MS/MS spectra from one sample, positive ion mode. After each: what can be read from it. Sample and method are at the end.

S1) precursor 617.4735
MAJOR: 333.201 [C18H30NaO4+]; 617.471 [C36H66NaO6+ precursor]
MODERATE: 331.188; 334.207; 615.457
MINOR: 249.144 [C13H22NaO3+]; 304.156; 305.170 [C16H26NaO4+]; 317.172; 333.127; 335.214
Call: Tentative composition C36H66NaO6+. This ion alone may not settle the call. Estimated probability 0.67. Elutes at 566 s.

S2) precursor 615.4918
MAJOR: 317.208
MODERATE: 216.911; 291.157; 291.190 [C16H28NaO3+]; 303.198 [C19H27O3+]; 318.209; 333.201 [C18H30NaO4+]
MINOR: 158.964; 218.914; 226.949; 233.119; 261.149 [C16H21O3+]; 262.144; 275.155; 277.133; 292.205; 319.224; 613.471
Call: Tentative composition C37H68NaO5+. Elutes at 607 s.

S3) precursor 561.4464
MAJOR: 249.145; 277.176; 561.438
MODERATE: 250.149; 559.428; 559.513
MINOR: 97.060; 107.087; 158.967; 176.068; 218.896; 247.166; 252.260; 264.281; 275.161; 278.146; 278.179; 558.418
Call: By mass alone: 107.087 C8H11+. Elutes at 573 s.

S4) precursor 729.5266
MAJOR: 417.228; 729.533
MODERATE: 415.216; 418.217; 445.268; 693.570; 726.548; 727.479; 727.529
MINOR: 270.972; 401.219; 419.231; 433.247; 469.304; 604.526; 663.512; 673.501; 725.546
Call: Tentative composition C42H74NaO8+. This ion alone may not settle the call. Elutes at 576 s.

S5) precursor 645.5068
MAJOR: 333.203; 645.509 [C38H70NaO6+ precursor]
MODERATE: 301.176 [C17H26NaO3+]; 334.206; 365.206; 643.491
MINOR: 302.173; 303.163; 303.194; 317.171 [C17H26NaO4+]; 331.184; 335.208; 359.223; 359.251; 360.252; 361.235 [C20H34NaO4+]; 362.241; 510.283
Call: Tentative composition C38H70NaO6+. This ion alone may not settle the call. Estimated probability 0.65. Elutes at 598 s.

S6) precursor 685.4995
MAJOR: 401.229 [C22H34NaO5+]
MODERATE: 402.231; 685.503 [C40H70NaO7+ precursor]
MINOR: 683.476
Call: Tentative composition C40H70NaO7+. Estimated probability 0.64. Elutes at 558 s.

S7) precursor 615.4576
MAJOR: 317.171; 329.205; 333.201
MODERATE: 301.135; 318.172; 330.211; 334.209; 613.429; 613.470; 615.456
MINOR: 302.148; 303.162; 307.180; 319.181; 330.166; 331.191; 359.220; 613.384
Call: Tentative composition C36H64NaO6+. Elutes at 555 s.

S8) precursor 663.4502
MAJOR: 439.198; 495.263 [C30H40O4P+]; 551.327 [C34H48O4P+]; 661.504
MODERATE: 311.297; 440.214; 495.188; 496.265; 552.327; 607.391 [C38H56O4P+]; 608.381; 660.529
MINOR: 350.205; 383.146; 497.255; 497.282 [C30H42O4P+]; 553.320; 660.492
Call: Likely Tris(2,4-di-tert-butylphenyl)phosphate, CC(C)(C)c1ccc(OP(=O)(Oc2ccc(C(C)(C)C)cc2C(C)(C)C)Oc2ccc(C(C)(C)C)cc2C(C)(C)C)c(C(C)(C)C)c1 (C42H63O4P, [M+H]+). Estimated probability 0.77. Elutes at 593 s.
Ranked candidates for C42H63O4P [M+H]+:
Tris(2,4-di-tert-butylphenyl)phosphate, CC(C)(C)c1ccc(OP(=O)(Oc2ccc(C(C)(C)C)cc2C(C)(C)C)Oc2ccc(C(C)(C)C)cc2C(C)(C)C)c(C(C)(C)C)c1, p=77%
other, p=23%

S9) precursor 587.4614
MAJOR: 261.144 [C14H22NaO3+]; 275.161 [C15H24NaO3+]; 333.201 [C18H30NaO4+]; 587.457 [C35H64NaO5+ precursor]
MODERATE: 276.162; 334.209
MINOR: 262.147; 263.123 [C13H20NaO4+]; 301.172; 303.192; 305.163; 331.167; 331.193; 585.448
Call: Tentative composition C35H64NaO5+. Estimated probability 0.59. Elutes at 563 s.
Ranked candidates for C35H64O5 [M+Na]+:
CCCCCCCCCCCCCCCCC(O)C1CCC(C(O)CCCCCCCCC2=CC(C)OC2=O)O1, p=8%
CCCCCCCCCCCCCCCCCCC(O)C1CCC(C(O)CCCCCCC2=CC(C)OC2=O)O1, p=7%
CCCCCCCCCCCC(O)C1CCC(C(O)CCCCCCCCCCCCCC2=CC(C)OC2=O)O1, p=4%
CCCCCCCCCCCCCC(O)C1CCC(C(O)CCCCCCCCCCCC2=CC(C)OC2=O)O1, p=4%
other, p=77%

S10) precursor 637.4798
MAJOR: 225.109 [C10H18NaO4+]; 637.479
MODERATE: 158.963; 226.097; 226.951
MINOR: 224.999; 225.061; 227.138; 283.258; 299.122; 311.298; 635.472; 635.532
Call: Tentative composition C39H66NaO5+. Elutes at 596 s.

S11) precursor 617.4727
MAJOR: 333.202 [C18H30NaO4+]
MODERATE: 334.204; 617.473 [C36H66NaO6+ precursor]
MINOR: 305.171 [C16H26NaO4+]; 317.173; 331.195; 335.215; 361.229; 615.462
Call: Tentative composition C36H66NaO6+. This ion alone may not settle the call. Estimated probability 0.52. Elutes at 568 s.

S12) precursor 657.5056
MAJOR: 317.172; 657.508 [C39H70NaO6+ precursor]
MODERATE: 315.158; 318.174; 359.220; 361.236; 373.238; 401.265 [C23H38NaO4+]; 655.490
MINOR: 135.005 [C5H4NaO3+]; 333.204; 345.192; 347.204; 347.224 [C21H31O4+]; 349.207; 375.242; 402.266; 588.531
Call: Tentative composition C39H70NaO6+. This scan alone may not settle the call. Estimated probability 0.84. Elutes at 583 s.

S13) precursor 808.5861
MAJOR: 146.979; 184.073 [C5H15NO4P+]; 625.515; 749.505 [C43H74O8P+]; 808.574 [C46H83NO8P+ precursor]
MODERATE: 164.996; 603.530; 604.538 [C35H75NO4P+]; 626.526; 627.524; 749.448; 750.506 [C42H73NO8P+]; 751.527 [C43H76O8P+]; 805.579; 806.580
MINOR: 146.947 [C3O5P+]; 605.533; 751.492
Call: Composition C46H83NO8P+; not identified further. Estimated probability 0.93. Elutes at 563 s.

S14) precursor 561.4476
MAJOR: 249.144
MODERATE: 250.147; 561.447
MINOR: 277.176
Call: Formula candidates: C30H61N2O7+, score 0.12. Elutes at 577 s.

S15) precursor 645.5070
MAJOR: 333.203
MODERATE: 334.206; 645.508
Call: Tentative composition C38H70NaO6+. This ion alone may not settle the call. Estimated probability 0.56. Elutes at 600 s.

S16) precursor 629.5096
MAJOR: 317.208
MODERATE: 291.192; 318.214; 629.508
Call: Tentative composition C38H70NaO5+. This scan alone may not settle the call. Estimated probability 0.69. Elutes at 622 s.

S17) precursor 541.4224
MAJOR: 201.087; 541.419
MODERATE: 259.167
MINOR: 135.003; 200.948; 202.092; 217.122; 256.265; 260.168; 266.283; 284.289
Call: Tentative composition C35H57O4+. This ion alone may not settle the call. Much of the strong signal is not assigned to this ion. Elutes at 575 s.

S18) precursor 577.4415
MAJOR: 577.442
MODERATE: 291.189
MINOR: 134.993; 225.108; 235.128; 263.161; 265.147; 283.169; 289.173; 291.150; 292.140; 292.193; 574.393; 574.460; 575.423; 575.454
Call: Tentative composition C35H61O6+. This scan alone may not settle the call. Elutes at 558 s.

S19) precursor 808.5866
MAJOR: 146.981; 184.072 [C5H15NO4P+]; 625.523 [C41H69O4+]; 749.511 [C43H74O8P+]; 808.596
MODERATE: 146.958; 226.951; 603.533 [C39H71O4+]; 604.522; 626.521 [C37H73NO4P+]; 627.530; 672.626; 750.513; 804.575; 805.595; 806.526; 806.586; 806.646
Call: Tentative composition C46H83NO8P+. Estimated probability 0.56. Elutes at 576 s.

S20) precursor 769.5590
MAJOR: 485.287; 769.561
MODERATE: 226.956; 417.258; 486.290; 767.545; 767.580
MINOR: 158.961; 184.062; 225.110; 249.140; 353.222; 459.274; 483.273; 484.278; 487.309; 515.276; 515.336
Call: Tentative composition C43H79NO8P+. Elutes at 580 s.

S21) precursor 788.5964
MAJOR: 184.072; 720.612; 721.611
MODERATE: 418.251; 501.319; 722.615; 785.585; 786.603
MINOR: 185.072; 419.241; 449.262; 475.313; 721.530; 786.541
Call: Tentative composition C44H85NO8P+. The selected precursor is its M+2 isotope peak. Elutes at 612 s.

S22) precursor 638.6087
MAJOR: 283.261 [C18H35O2+]; 311.292 [C20H39O2+]
MODERATE: 158.972; 284.270; 312.293; 638.603 [C40H80NO4+ precursor]
MINOR: 135.002; 226.952; 227.950; 299.153; 312.253 [C18H34NO3+]; 313.294; 357.243; 383.248; 635.506
Call: Tentative composition C40H80NO4+. Estimated probability 0.85. Elutes at 620 s.

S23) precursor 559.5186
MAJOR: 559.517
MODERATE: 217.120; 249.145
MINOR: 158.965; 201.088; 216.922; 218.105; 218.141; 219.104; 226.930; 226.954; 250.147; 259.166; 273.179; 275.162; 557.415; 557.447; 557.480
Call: Likely inorganic or metal-containing ion. This scan alone may not settle the call. Estimated probability 0.78. Elutes at 588 s.

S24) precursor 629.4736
MAJOR: 317.170 [C17H26NaO4+]
MODERATE: 315.155 [C17H24NaO4+]; 318.174; 627.464; 629.470 [C37H66NaO6+ precursor]
MINOR: 333.197; 343.182; 345.202 [C19H30NaO4+]; 349.186
Call: Tentative composition C37H66NaO6+. This scan alone may not settle the call. Estimated probability 0.75. Elutes at 558 s.

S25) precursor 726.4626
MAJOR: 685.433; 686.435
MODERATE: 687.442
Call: Formula candidates: C35H68NO14+, score 0.11. Elutes at 595 s.

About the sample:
Source given for the study: animalia
Mass spectrometer: maXis
Preparation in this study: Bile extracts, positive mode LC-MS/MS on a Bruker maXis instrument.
Method: positive mode LC-MS/MS, maXis
Material: bile
Project: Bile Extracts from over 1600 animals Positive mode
